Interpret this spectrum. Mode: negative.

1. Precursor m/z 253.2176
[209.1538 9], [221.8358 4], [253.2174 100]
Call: Likely formula C16H30O2 ([M-H]-, ion C16H29O2-). This scan alone may not settle the call. It comes off at 2.1 min. Collision energy 77.
Peak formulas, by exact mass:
  209.1538 = C13H21O2-
  253.2174 = C16H29O2- precursor

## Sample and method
MS platform: Thermo Orbitrap Exploris 240
Run type: blank
Run details: material: Bacterial cells
Project: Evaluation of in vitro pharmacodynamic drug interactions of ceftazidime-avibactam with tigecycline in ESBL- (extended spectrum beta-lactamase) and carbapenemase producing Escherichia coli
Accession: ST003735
